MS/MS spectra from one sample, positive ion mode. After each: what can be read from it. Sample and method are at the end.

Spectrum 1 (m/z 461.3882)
m/z 57.070[4] [C4H9+] / 69.070[3] [C5H9+] / 83.086[7] [C6H11+] / 85.076[13] [C4H9N2+] / 123.091[8] [C7H11N2+] / 125.132[6] [C9H17+] / 171.115[6] / 227.176[6] / 251.175[3] / 293.230[2] / 322.248[8] / 377.319[62] [C28H41+ loss of C4H8N2] / 378.325[4] / 380.256[2] / 392.331[4] [C28H42N+ loss of C4H7N] / 392.996[2] / 461.387[100] [C32H49N2+ (precursor)].
ID: Tentative composition C32H49N2+. Eluted at 12.2 min.

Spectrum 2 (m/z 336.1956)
m/z 44.057[11] / 140.111[4] / 191.143[4] [C13H19O+] / 200.070[81] [C12H10NO2+] / 200.225[3] / 201.072[9] / 214.087[12] [C13H12NO2+] / 225.077[8] / 228.100[7] [C14H14NO2+] / 231.184[4] / 242.118[4] [C15H16NO2+ loss of C7H10] / 254.117[3] / 266.078[7] / 266.117[10] [C17H16NO2+ loss of C5H10] / 277.103[4] / 280.131[10] [C18H18NO2+ loss of C4H8] / 311.021[6] / 336.196[100] [C22H26NO2+ (precursor)].
ID: [M+H]+ of C22H25NO2; best candidate, uncertain: CC=CC1Oc2c(-c3ccccc3)c[nH]c(=O)c2C2C(C)CCCC12. Eluted at 12.5 min.
Candidates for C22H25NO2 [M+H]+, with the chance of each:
CC=CC1Oc2c(-c3ccccc3)c[nH]c(=O)c2C2C(C)CCCC12 (0.55)
CC1CCCC2C=CC(C)C3(C(=O)NC=C(c4ccccc4)C3=O)C12 (0.03)
other (0.42)

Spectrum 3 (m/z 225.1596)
m/z 52.026[8] / 55.053[8] / 65.038[7] [C5H5+] / 68.049[27] [C4H6N+] / 96.080[18] [C6H10N+] / 97.087[18] / 109.076[27] [C6H9N2+] / 110.096[7] [C7H12N+] / 123.054[16] [C6H7N2O+] / 136.063[31] [C7H8N2O+•] / 137.071[100] [C7H9N2O+ loss of C5H12O] / 139.050[9] [C6H7N2O2+ loss of C6H14] / 147.090[10] [C9H11N2+ loss of C3H10O2] / 149.071[20] / 150.077[19] / 151.087[8] [C8H11N2O+ loss of C4H10O] / 164.093[25] / 193.132[18] [C11H17N2O+ loss of CH4O].
ID: C12H21N2O2+; most likely C12H20N2O2 as [M+H]+. No structure assigned. Eluted at 12.5 min.
Candidates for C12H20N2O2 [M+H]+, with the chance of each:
Aspergillic acid, CCC(C)c1cnc(CC(C)C)c(=O)n1O (0.50)
3,6-di(butan-2-yl)-1-hydroxypyrazin-2-one, CCC(C)c1ncc(C(C)CC)n(O)c1=O (0.09)
other (0.41)

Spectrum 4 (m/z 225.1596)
m/z 79.054[18] [C6H7+] / 82.065[25] [C5H8N+] / 94.065[11] [C6H8N+] / 95.060[27] [C5H7N2+] / 96.081[25] [C6H10N+] / 108.067[12] [C6H8N2+•] / 109.075[25] [C6H9N2+] / 123.054[18] [C6H7N2O+] / 135.054[27] / 136.061[41] / 137.071[100] [C7H9N2O+ loss of C5H12O] / 137.110[12] / 147.091[12] [C9H11N2+ loss of C3H10O2] / 150.078[17] [C8H10N2O+•] / 151.085[26] [C8H11N2O+ loss of C4H10O] / 164.094[20] [C9H12N2O+•] / 165.103[12] / 193.131[29].
ID: C12H21N2O2+; most likely C12H20N2O2 as [M+H]+. No structure assigned. Eluted at 12.2 min.
Candidates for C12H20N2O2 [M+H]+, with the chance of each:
Aspergillic acid, CCC(C)c1cnc(CC(C)C)c(=O)n1O (0.50)
3,6-di(butan-2-yl)-1-hydroxypyrazin-2-one, CCC(C)c1ncc(C(C)CC)n(O)c1=O (0.09)
other (0.41)

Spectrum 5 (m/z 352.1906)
m/z 67.054[10] [C5H7+] / 79.054[13] [C6H7+] / 81.070[14] [C6H9+] / 91.053[10] [C7H7+] / 95.085[12] [C7H11+] / 115.054[13] [C9H7+] / 170.059[12] [C11H8NO+] / 171.067[33] [C11H9NO+•] / 198.055[44] [C12H8NO2+] / 199.062[67] [C12H9NO2+•] / 200.070[20] [C12H10NO2+] / 212.070[32] [C13H10NO2+] / 216.066[100] [C12H10NO3+] / 224.070[14] [C14H10NO2+] / 230.080[13] [C13H12NO3+] / 238.086[15] [C15H12NO2+] / 264.101[9] [C17H14NO2+ loss of C5H12O] / 278.117[9] [C18H16NO2+ loss of C4H10O].
ID: Tentative composition C22H26NO3+. Eluted at 12.4 min.

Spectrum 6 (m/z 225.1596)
m/z 41.038[12] [C3H5+] / 54.033[10] [C3H4N+] / 55.018[9] [C3H3O+] / 55.041[9] / 68.049[31] [C4H6N+] / 82.065[24] [C5H8N+] / 95.059[15] [C5H7N2+] / 96.079[10] / 107.060[11] [C6H7N2+] / 107.072[9] / 121.075[10] [C7H9N2+] / 135.055[9] / 135.091[9] [C8H11N2+ loss of C4H10O2] / 136.061[18] / 137.070[100] [C7H9N2O+ loss of C5H12O] / 151.085[14] [C8H11N2O+ loss of C4H10O] / 163.085[23] / 193.133[23] [C11H17N2O+ loss of CH4O].
ID: C12H21N2O2+; most likely C12H20N2O2 as [M+H]+. No structure assigned. Eluted at 12.4 min.
Candidates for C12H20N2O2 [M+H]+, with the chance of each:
Aspergillic acid, CCC(C)c1cnc(CC(C)C)c(=O)n1O (0.50)
3,6-di(butan-2-yl)-1-hydroxypyrazin-2-one, CCC(C)c1ncc(C(C)CC)n(O)c1=O (0.09)
other (0.41)

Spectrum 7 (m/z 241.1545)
m/z 51.940[9] / 54.034[20] [C3H4N+] / 55.030[10] / 55.055[32] [C4H7+] / 57.069[11] [C4H9+] / 59.071[10] / 72.044[21] [C3H6NO+] / 81.044[77] [C4H5N2+] / 82.029[21] [C4H4NO+] / 82.053[19] / 83.060[8] [C4H7N2+] / 94.064[40] [C6H8N+] / 95.058[14] / 105.044[8] [C6H5N2+] / 109.038[26] [C5H5N2O+] / 110.047[78] [C5H6N2O+•] / 123.056[12] [C6H7N2O+] / 137.070[100] [C7H9N2O+].
ID: C12H21N2O3+; most likely C12H20N2O3 as [M+H]+. No structure assigned. Likely class: Diazines. Eluted at 12.2 min.
Candidates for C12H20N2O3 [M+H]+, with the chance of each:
CCC(C)(O)c1cnc(CC(C)C)c(=O)n1O (0.23)
Neohydroxyaspergillic Acid, CC(C)Cc1ncc(C(O)C(C)C)n(O)c1=O (0.19)
other (0.58)

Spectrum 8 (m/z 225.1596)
m/z 43.054[8] [C3H7+] / 53.025[7] / 55.040[7] / 68.049[33] [C4H6N+] / 97.088[9] / 107.060[13] [C6H7N2+] / 108.067[13] [C6H8N2+•] / 109.076[21] [C6H9N2+] / 123.055[22] [C6H7N2O+] / 123.091[12] [C7H11N2+] / 135.091[7] [C8H11N2+ loss of C4H10O2] / 137.070[100] [C7H9N2O+ loss of C5H12O] / 139.049[8] [C6H7N2O2+ loss of C6H14] / 150.077[12] / 151.086[14] [C8H11N2O+ loss of C4H10O] / 165.101[11] [C9H13N2O+ loss of C3H8O] / 179.118[18] [C10H15N2O+ loss of C2H6O] / 193.133[12] [C11H17N2O+ loss of CH4O].
ID: C12H21N2O2+; most likely C12H20N2O2 as [M+H]+. No structure assigned. Eluted at 12.3 min.
Candidates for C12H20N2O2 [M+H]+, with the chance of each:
Aspergillic acid, CCC(C)c1cnc(CC(C)C)c(=O)n1O (0.50)
3,6-di(butan-2-yl)-1-hydroxypyrazin-2-one, CCC(C)c1ncc(C(C)CC)n(O)c1=O (0.09)
other (0.41)

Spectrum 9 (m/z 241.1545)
m/z 55.054[25] [C4H7+] / 67.029[20] [C3H3N2+] / 67.054[15] [C5H7+] / 68.049[21] [C4H6N+] / 73.065[20] [C4H9O+] / 81.045[100] [C4H5N2+] / 82.028[15] [C4H4NO+] / 82.063[16] / 95.025[17] / 95.059[36] / 96.080[18] [C6H10N+] / 107.060[16] [C6H7N2+] / 109.037[17] / 110.047[70] [C5H6N2O+•] / 123.054[17] [C6H7N2O+] / 137.070[69] [C7H9N2O+] / 139.049[15] / 156.084[21].
ID: C12H21N2O3+; most likely C12H20N2O3 as [M+H]+. No structure assigned. Likely class: Diazines. Eluted at 12.3 min.
Candidates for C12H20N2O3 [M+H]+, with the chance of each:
CCC(C)(O)c1cnc(CC(C)C)c(=O)n1O (0.23)
Neohydroxyaspergillic Acid, CC(C)Cc1ncc(C(O)C(C)C)n(O)c1=O (0.19)
other (0.58)

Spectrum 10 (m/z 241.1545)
m/z 42.032[16] / 53.038[14] [C4H5+] / 55.054[26] [C4H7+] / 57.069[19] [C4H9+] / 69.044[12] [C3H5N2+] / 81.044[68] [C4H5N2+] / 93.069[23] [C7H9+] / 94.065[12] [C6H8N+] / 105.056[22] [C7H7N+•] / 109.038[23] / 110.047[100] [C5H6N2O+•] / 111.056[20] [C5H7N2O+] / 119.061[27] [C7H7N2+] / 121.075[13] / 122.060[17] [C7H8NO+] / 123.054[21] [C6H7N2O+] / 137.070[34] [C7H9N2O+] / 148.062[13].
ID: Tentative composition C12H21N2O3+. Eluted at 12.5 min.
Candidates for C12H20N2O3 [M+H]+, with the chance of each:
CC(C)Cc1ncc(C(O)C(C)C)[n+]([O-])c1O (0.11)
Neohydroxyaspergillic Acid, CC(C)Cc1ncc(C(O)C(C)C)n(O)c1=O (0.09)
Pirbuterol, CC(C)(C)NCC(O)c1ccc(O)c(CO)n1 (0.08)
CCC(O)(CO)c1cnc(CC(C)C)c(=O)[nH]1 (in silico) (0.04)
other (0.68)

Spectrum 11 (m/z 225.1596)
m/z 41.038[24] [C3H5+] / 68.049[14] [C4H6N+] / 80.048[8] / 82.052[14] / 96.081[7] [C6H10N+] / 107.059[10] / 109.076[24] [C6H9N2+] / 110.059[9] [C6H8NO+] / 123.054[18] [C6H7N2O+] / 124.063[13] [C6H8N2O+•] / 135.055[13] / 136.063[24] [C7H8N2O+•] / 137.071[100] [C7H9N2O+ loss of C5H12O] / 149.071[24] / 151.086[7] [C8H11N2O+ loss of C4H10O] / 158.084[8] / 164.093[12] / 193.134[10] [C11H17N2O+ loss of CH4O].
ID: Tentative composition C12H21N2O2+. Eluted at 12.4 min.
Candidates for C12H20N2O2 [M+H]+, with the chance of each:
Deoxyneo-beta-hydroxyaspergillic acid, CC(C)Cc1ncc(CC(C)(C)O)[nH]c1=O (0.20)
3-ethyl-1-(6-methoxypyridazin-3-yl)pentan-1-ol, CCC(CC)CC(O)c1ccc(OC)nn1 (0.03)
other (0.77)

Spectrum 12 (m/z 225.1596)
m/z 42.033[30] [C2H4N+] / 55.053[13] [C4H7+] / 68.049[78] [C4H6N+] / 82.065[33] [C5H8N+] / 95.059[21] [C5H7N2+] / 96.081[13] [C6H10N+] / 107.058[15] / 109.075[17] [C6H9N2+] / 110.095[14] / 121.075[15] [C7H9N2+] / 123.054[25] [C6H7N2O+] / 136.063[26] [C7H8N2O+•] / 137.070[100] [C7H9N2O+ loss of C5H12O] / 149.070[24] / 150.078[30] [C8H10N2O+•] / 151.085[19] [C8H11N2O+ loss of C4H10O] / 163.087[32] [C9H11N2O+ loss of C3H10O] / 193.132[26] [C11H17N2O+ loss of CH4O].
ID: C12H21N2O2+; most likely C12H20N2O2 as [M+H]+. No structure assigned. Eluted at 12.5 min.
Candidates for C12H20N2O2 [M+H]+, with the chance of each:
Aspergillic acid, CCC(C)c1cnc(CC(C)C)c(=O)n1O (0.50)
3,6-di(butan-2-yl)-1-hydroxypyrazin-2-one, CCC(C)c1ncc(C(C)CC)n(O)c1=O (0.09)
other (0.41)

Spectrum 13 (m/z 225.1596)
m/z 41.038[15] [C3H5+] / 68.048[15] [C4H6N+] / 77.037[9] [C6H5+] / 95.072[8] / 96.080[9] [C6H10N+] / 108.067[17] [C6H8N2+•] / 109.076[23] [C6H9N2+] / 110.097[11] [C7H12N+] / 123.055[28] [C6H7N2O+] / 135.054[8] / 135.091[16] [C8H11N2+ loss of C4H10O2] / 137.070[100] [C7H9N2O+ loss of C5H12O] / 137.106[10] [C8H13N2+ loss of C4H8O2] / 151.086[30] [C8H11N2O+ loss of C4H10O] / 164.092[20] / 165.103[14] [C9H13N2O+ loss of C3H8O] / 165.139[15] [C10H17N2+ loss of C2H4O2] / 193.132[17] [C11H17N2O+ loss of CH4O].
ID: C12H21N2O2+; most likely C12H20N2O2 as [M+H]+. No structure assigned. Eluted at 12.3 min.
Candidates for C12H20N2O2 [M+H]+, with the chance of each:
Aspergillic acid, CCC(C)c1cnc(CC(C)C)c(=O)n1O (0.50)
3,6-di(butan-2-yl)-1-hydroxypyrazin-2-one, CCC(C)c1ncc(C(C)CC)n(O)c1=O (0.09)
other (0.41)

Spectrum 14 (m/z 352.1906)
m/z 55.054[10] [C4H7+] / 79.054[12] [C6H7+] / 81.070[14] [C6H9+] / 95.085[10] [C7H11+] / 115.054[19] [C9H7+] / 130.065[12] [C9H8N+] / 170.059[18] [C11H8NO+] / 171.067[28] [C11H9NO+•] / 198.055[42] [C12H8NO2+] / 199.063[61] [C12H9NO2+•] / 200.070[18] [C12H10NO2+] / 212.070[33] [C13H10NO2+] / 216.066[100] [C12H10NO3+] / 224.070[16] [C14H10NO2+] / 225.077[9] / 226.086[10] [C14H12NO2+] / 238.086[14] [C15H12NO2+] / 278.117[9] [C18H16NO2+ loss of C4H10O].
ID: Tentative composition C22H26NO3+. Eluted at 12.4 min.

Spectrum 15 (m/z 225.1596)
m/z 41.037[16] / 43.053[13] / 68.049[23] [C4H6N+] / 80.049[18] [C5H6N+] / 95.060[17] [C5H7N2+] / 96.080[25] [C6H10N+] / 97.088[20] / 107.061[21] [C6H7N2+] / 109.075[19] [C6H9N2+] / 121.076[22] [C7H9N2+] / 123.055[13] [C6H7N2O+] / 123.093[16] / 136.061[26] / 137.071[100] [C7H9N2O+ loss of C5H12O] / 151.085[15] [C8H11N2O+ loss of C4H10O] / 163.085[21] / 164.094[17] [C9H12N2O+•] / 193.133[15] [C11H17N2O+ loss of CH4O].
ID: C12H21N2O2+; most likely C12H20N2O2 as [M+H]+. No structure assigned. Eluted at 12.3 min.
Candidates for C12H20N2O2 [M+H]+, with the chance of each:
Aspergillic acid, CCC(C)c1cnc(CC(C)C)c(=O)n1O (0.50)
3,6-di(butan-2-yl)-1-hydroxypyrazin-2-one, CCC(C)c1ncc(C(C)CC)n(O)c1=O (0.09)
other (0.41)

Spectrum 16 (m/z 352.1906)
m/z 67.054[14] [C5H7+] / 81.070[16] [C6H9+] / 95.086[9] [C7H11+] / 115.054[20] [C9H7+] / 130.066[8] [C9H8N+] / 170.060[12] [C11H8NO+] / 171.068[39] [C11H9NO+•] / 198.055[39] [C12H8NO2+] / 199.063[60] [C12H9NO2+•] / 200.070[17] [C12H10NO2+] / 212.071[34] [C13H10NO2+] / 216.066[100] [C12H10NO3+] / 224.070[12] [C14H10NO2+] / 225.078[12] [C14H11NO2+•] / 226.086[12] [C14H12NO2+] / 230.081[9] [C13H12NO3+] / 238.086[13] [C15H12NO2+] / 278.117[10] [C18H16NO2+ loss of C4H10O].
ID: Tentative composition C22H26NO3+. Eluted at 12.2 min.

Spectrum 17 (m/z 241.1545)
m/z 53.036[5] / 54.033[22] [C3H4N+] / 68.049[22] [C4H6N+] / 80.050[10] [C5H6N+] / 81.045[57] [C4H5N2+] / 82.053[16] / 83.063[9] / 93.057[8] / 94.064[41] [C6H8N+] / 95.071[27] / 108.068[8] / 109.075[8] [C6H9N2+] / 110.046[100] [C5H6N2O+•] / 123.088[10] / 137.070[35] [C7H9N2O+] / 137.936[5] / 151.085[8] / 191.116[5] [C11H15N2O+ loss of CH6O2].
ID: C12H21N2O3+; most likely C12H20N2O3 as [M+H]+. No structure assigned. Likely class: Diazines. Eluted at 12.4 min.
Candidates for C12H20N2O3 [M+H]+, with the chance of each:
CCC(C)(O)c1cnc(CC(C)C)c(=O)n1O (0.23)
Neohydroxyaspergillic Acid, CC(C)Cc1ncc(C(O)C(C)C)n(O)c1=O (0.19)
other (0.58)

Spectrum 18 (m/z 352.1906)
m/z 55.054[11] [C4H7+] / 67.054[9] [C5H7+] / 79.053[8] [C6H7+] / 81.070[15] [C6H9+] / 95.085[9] [C7H11+] / 115.053[16] [C9H7+] / 170.059[10] [C11H8NO+] / 171.067[33] [C11H9NO+•] / 198.055[35] [C12H8NO2+] / 199.063[62] [C12H9NO2+•] / 200.070[16] [C12H10NO2+] / 212.070[39] [C13H10NO2+] / 216.065[100] [C12H10NO3+] / 224.070[10] [C14H10NO2+] / 225.079[10] [C14H11NO2+•] / 226.086[10] [C14H12NO2+] / 238.086[16] [C15H12NO2+] / 278.117[10] [C18H16NO2+ loss of C4H10O].
ID: Tentative composition C22H26NO3+. Eluted at 12.4 min.

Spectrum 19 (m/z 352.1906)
m/z 67.053[13] [C5H7+] / 81.070[14] [C6H9+] / 95.085[12] [C7H11+] / 115.054[18] [C9H7+] / 130.064[10] [C9H8N+] / 170.060[16] [C11H8NO+] / 171.067[36] [C11H9NO+•] / 198.055[49] [C12H8NO2+] / 199.063[60] [C12H9NO2+•] / 200.070[17] [C12H10NO2+] / 212.071[43] [C13H10NO2+] / 216.065[100] [C12H10NO3+] / 224.070[11] [C14H10NO2+] / 226.086[11] [C14H12NO2+] / 230.081[8] [C13H12NO3+] / 238.086[15] [C15H12NO2+] / 264.102[16] [C17H14NO2+ loss of C5H12O] / 278.117[8] [C18H16NO2+ loss of C4H10O].
ID: Tentative composition C22H26NO3+. Eluted at 12.3 min.

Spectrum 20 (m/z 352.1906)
m/z 67.054[14] [C5H7+] / 79.054[13] [C6H7+] / 81.069[11] [C6H9+] / 95.085[15] [C7H11+] / 115.054[13] [C9H7+] / 130.065[10] [C9H8N+] / 170.060[11] [C11H8NO+] / 171.067[34] [C11H9NO+•] / 198.055[36] [C12H8NO2+] / 199.063[62] [C12H9NO2+•] / 200.070[19] [C12H10NO2+] / 212.070[45] [C13H10NO2+] / 216.066[100] [C12H10NO3+] / 224.070[14] [C14H10NO2+] / 225.079[10] [C14H11NO2+•] / 226.086[9] [C14H12NO2+] / 238.087[14] [C15H12NO2+] / 278.118[10] [C18H16NO2+ loss of C4H10O].
ID: Tentative composition C22H26NO3+. Eluted at 12.3 min.

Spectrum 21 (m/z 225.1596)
m/z 54.033[21] [C3H4N+] / 68.049[32] [C4H6N+] / 79.054[28] [C6H7+] / 81.057[40] / 84.946[18] / 94.051[18] [C5H6N2+•] / 96.080[42] [C6H10N+] / 108.068[21] [C6H8N2+•] / 109.076[85] [C6H9N2+] / 125.105[17] / 136.062[26] [C7H8N2O+•] / 137.071[100] [C7H9N2O+ loss of C5H12O] / 149.071[20] / 149.105[25] / 150.077[21] / 151.086[46] [C8H11N2O+ loss of C4H10O] / 164.094[40] [C9H12N2O+•] / 193.131[32].
ID: C12H21N2O2+; most likely C12H20N2O2 as [M+H]+. No structure assigned. Eluted at 12.4 min.
Candidates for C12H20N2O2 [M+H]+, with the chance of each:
Aspergillic acid, CCC(C)c1cnc(CC(C)C)c(=O)n1O (0.50)
3,6-di(butan-2-yl)-1-hydroxypyrazin-2-one, CCC(C)c1ncc(C(C)CC)n(O)c1=O (0.09)
other (0.41)

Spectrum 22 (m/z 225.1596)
m/z 41.038[26] [C3H5+] / 43.054[14] [C3H7+] / 66.033[13] [C4H4N+] / 68.049[16] [C4H6N+] / 80.049[42] [C5H6N+] / 94.972[13] / 96.079[18] / 108.068[23] [C6H8N2+•] / 109.075[37] [C6H9N2+] / 135.093[19] / 136.062[27] [C7H8N2O+•] / 137.070[100] [C7H9N2O+ loss of C5H12O] / 149.069[14] / 151.122[15] [C9H15N2+ loss of C3H6O2] / 163.086[24] [C9H11N2O+ loss of C3H10O] / 166.111[15] [C9H14N2O+•] / 177.102[15] [C10H13N2O+ loss of C2H8O] / 193.131[21].
ID: C12H21N2O2+; most likely C12H20N2O2 as [M+H]+. No structure assigned. Eluted at 12.3 min.
Candidates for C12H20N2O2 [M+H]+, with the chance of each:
Aspergillic acid, CCC(C)c1cnc(CC(C)C)c(=O)n1O (0.50)
3,6-di(butan-2-yl)-1-hydroxypyrazin-2-one, CCC(C)c1ncc(C(C)CC)n(O)c1=O (0.09)
other (0.41)

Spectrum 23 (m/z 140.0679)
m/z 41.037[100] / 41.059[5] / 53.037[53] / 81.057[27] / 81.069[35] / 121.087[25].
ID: Tentative composition C5H11NNaO2+. This scan alone may not settle the call. Eluted at 12.4 min.

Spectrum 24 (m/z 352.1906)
m/z 55.054[11] [C4H7+] / 67.053[13] [C5H7+] / 79.054[8] [C6H7+] / 81.069[18] [C6H9+] / 95.085[12] [C7H11+] / 115.054[22] [C9H7+] / 170.059[10] [C11H8NO+] / 171.067[32] [C11H9NO+•] / 198.055[38] [C12H8NO2+] / 199.062[52] [C12H9NO2+•] / 200.070[24] [C12H10NO2+] / 212.071[36] [C13H10NO2+] / 216.066[100] [C12H10NO3+] / 224.070[13] [C14H10NO2+] / 226.086[11] [C14H12NO2+] / 238.087[15] [C15H12NO2+] / 264.102[8] [C17H14NO2+ loss of C5H12O] / 278.117[9] [C18H16NO2+ loss of C4H10O].
ID: Tentative composition C22H26NO3+. Eluted at 12.3 min.

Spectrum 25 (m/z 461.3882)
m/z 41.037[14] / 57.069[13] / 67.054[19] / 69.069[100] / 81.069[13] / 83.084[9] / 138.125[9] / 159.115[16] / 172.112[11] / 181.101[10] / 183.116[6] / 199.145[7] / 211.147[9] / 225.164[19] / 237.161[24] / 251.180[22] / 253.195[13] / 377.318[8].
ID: Formula candidates: C32H49N2+ (score 0.37, explains 68%). Fragments with one fitting formula: 172.112 C12H14N+, 81.069 C6H9+, 69.069 C5H9+, 67.054 C5H7+, 57.069 C4H9+. Eluted at 12.2 min.

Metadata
Species: Aspergillus section Flavi
Mass spectrometer: Agilent Quadrupole Time-of-Flight LC/MS
Sample metadata: material: agar culture plugs; extract: isopropanol:ethyl acetate (1:3) with 1% formic acid; time: 7 days; medium: Czapek yeast agar (CYA)
Project: Chemodiversity in Aspergillus section Flavi
